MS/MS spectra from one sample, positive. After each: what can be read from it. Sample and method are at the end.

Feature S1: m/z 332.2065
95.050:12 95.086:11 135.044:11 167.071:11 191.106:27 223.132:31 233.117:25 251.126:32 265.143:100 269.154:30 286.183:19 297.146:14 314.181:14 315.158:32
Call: Tentative composition C16H30NO6+. RT 8.4 min.

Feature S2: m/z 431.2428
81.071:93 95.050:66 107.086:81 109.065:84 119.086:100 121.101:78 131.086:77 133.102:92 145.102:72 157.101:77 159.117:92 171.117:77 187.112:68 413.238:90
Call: C25H35O6+; most likely C25H34O6 as [M+H]+. No structure assigned. RT 9.5 min.
Annotated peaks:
m/z 81.071 C6H9+
m/z 95.050 C6H7O+
m/z 107.086 C8H11+
m/z 109.065 C7H9O+
m/z 119.086 C9H11+
m/z 121.101 C9H13+
m/z 131.086 C10H11+
m/z 133.102 C10H13+
m/z 159.117 C12H15+
m/z 171.117 C13H15+
m/z 187.112 C13H15O+

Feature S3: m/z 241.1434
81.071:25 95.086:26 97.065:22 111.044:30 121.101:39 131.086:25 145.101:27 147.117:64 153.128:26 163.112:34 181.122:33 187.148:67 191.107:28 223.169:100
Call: Composition C13H21O4+; not identified further. RT 9.1 min.
Annotated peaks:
m/z 81.071 C6H9+
m/z 95.086 C7H11+
m/z 97.065 C6H9O+
m/z 111.044 C6H7O2+
m/z 121.101 C9H13+
m/z 131.086 C10H11+
m/z 147.117 C11H15+
m/z 153.128 C10H17O+
m/z 163.112 C11H15O+
m/z 181.122 C11H17O2+
m/z 191.107 C12H15O2+

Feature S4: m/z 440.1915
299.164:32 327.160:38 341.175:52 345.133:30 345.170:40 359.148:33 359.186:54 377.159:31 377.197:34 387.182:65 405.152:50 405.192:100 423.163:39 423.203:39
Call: Composition C21H30NO9+; not identified further. A better scan would help confirm this. RT 6.8 min.

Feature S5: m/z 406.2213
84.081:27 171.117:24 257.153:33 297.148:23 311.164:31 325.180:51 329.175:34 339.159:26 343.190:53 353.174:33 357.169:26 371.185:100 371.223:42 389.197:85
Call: Composition C22H32NO6+; not identified further. RT 8.7 min.
Annotated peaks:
m/z 171.117 C13H15+
m/z 311.164 C20H23O3+
m/z 329.175 C20H25O4+
m/z 343.190 C21H27O4+
m/z 389.197 C22H29O6+

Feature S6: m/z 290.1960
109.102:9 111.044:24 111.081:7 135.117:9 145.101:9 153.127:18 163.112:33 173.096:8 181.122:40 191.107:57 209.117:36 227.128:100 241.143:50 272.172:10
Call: C14H28NO5+; most likely C14H24O5 as [M+NH4]+. No structure assigned. RT 9.1 min.
Annotated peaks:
m/z 109.102 C8H13+
m/z 111.044 C6H7O2+
m/z 111.081 C7H11O+
m/z 135.117 C10H15+
m/z 153.127 C10H17O+
m/z 163.112 C11H15O+
m/z 181.122 C11H17O2+
m/z 191.107 C12H15O2+
m/z 209.117 C12H17O3+
m/z 241.143 C13H21O4+

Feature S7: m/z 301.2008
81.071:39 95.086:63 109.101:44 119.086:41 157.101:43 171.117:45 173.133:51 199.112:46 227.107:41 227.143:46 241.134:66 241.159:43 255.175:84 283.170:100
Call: Tentative composition C16H29O5+. A better scan would help confirm this. RT 9.7 min.
Annotated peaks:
m/z 81.071 C6H9+
m/z 95.086 C7H11+
m/z 109.101 C8H13+
m/z 119.086 C9H11+
m/z 171.117 C13H15+
m/z 173.133 C13H17+
m/z 199.112 C14H15O+

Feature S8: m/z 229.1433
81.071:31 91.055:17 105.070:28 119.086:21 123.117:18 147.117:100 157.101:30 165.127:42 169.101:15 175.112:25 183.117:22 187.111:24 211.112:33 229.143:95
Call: Probably FA 12:2;O2, C12H20O4, as [M+H]+. RT 8.9 min.
Annotated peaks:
m/z 81.071 C6H9+
m/z 91.055 C7H7+
m/z 105.070 C8H9+
m/z 119.086 C9H11+
m/z 123.117 C9H15+
m/z 147.117 C11H15+
m/z 165.127 C11H17O+
m/z 175.112 C12H15O+
m/z 229.143 precursor

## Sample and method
Source given for the study: environmental samples
Instrument: Q Exactive
Preparation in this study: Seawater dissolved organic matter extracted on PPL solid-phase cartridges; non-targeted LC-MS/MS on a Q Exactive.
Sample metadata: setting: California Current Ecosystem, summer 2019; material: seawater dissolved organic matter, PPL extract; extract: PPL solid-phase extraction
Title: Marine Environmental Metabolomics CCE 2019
